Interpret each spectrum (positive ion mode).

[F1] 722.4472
[86.0948,195];[157.0954,258];[162.0510,69];[169.1324,333] = C9H17N2O+;[183.1405,67];[185.0926,419];[197.1274,959] = C10H17N2O2+;[198.1254,116];[211.1425,232] = C11H19N2O2+;[229.1545,396] = C11H21N2O3+;[230.1560,62];[239.1404,82];[280.1638,282] = C14H22N3O3+;[282.2151,91];[284.1649,65];[298.1733,532];[310.2121,999] = C16H28N3O3+;[311.2128,255];[366.2332,71] = C14H32N5O6+;[367.2359,65] = C23H31N2O2+;[395.2289,287];[396.2304,148];[397.2463,134] = C24H33N2O3+;[423.2950,119];[425.2776,374] = C26H37N2O3+;[426.2812,134];[466.3042,133] = C28H40N3O3+;[494.2965,682] = C24H40N5O6+;[495.3008,74];[538.3536,61];[579.3918,217];[580.3788,65];[589.3663,105] = C30H49N6O6+;[607.3824,673];[608.3878,296];[722.4446,551] = C35H60N7O9+ precursor
Result: C35H60N7O9+; most likely C35H59N7O9 as [M+H]+. No structure assigned. Likely class: Polypeptides. Estimated probability 0.89. RT = 267 s

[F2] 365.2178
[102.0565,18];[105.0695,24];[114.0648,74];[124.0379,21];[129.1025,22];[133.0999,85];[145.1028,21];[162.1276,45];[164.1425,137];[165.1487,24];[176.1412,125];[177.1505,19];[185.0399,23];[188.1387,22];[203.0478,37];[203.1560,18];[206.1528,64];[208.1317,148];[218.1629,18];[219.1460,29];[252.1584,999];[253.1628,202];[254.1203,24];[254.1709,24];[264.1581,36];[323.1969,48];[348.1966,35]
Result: Small ions: 164.1425 C11H18N+, 133.0999 C10H13+, 114.0648 C4H8N3O+. Candidate ion formulas, none certain: C18H29N4O4+ 0.14. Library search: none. RT = 273 s

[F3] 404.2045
[140.0707,58] = C7H10NO2+;[344.1832,999];[345.1867,163];[404.2035,632] = C20H31NNaO6+ precursor
Result: Ion formula probably C20H31NNaO6+. Estimated probability 0.73. RT = 277 s

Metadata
Source given for the study: food metagenome
Mass spectrometer: maXis
Study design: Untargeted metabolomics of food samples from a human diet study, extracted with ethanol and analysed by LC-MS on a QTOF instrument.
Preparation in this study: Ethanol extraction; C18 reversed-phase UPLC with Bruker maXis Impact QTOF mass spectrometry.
Material: food
Extract: ethanol
Method: C18 RP-UPLC, Bruker maXis Impact QTOF
Study: ONR - Human Diet - QTOF
MassIVE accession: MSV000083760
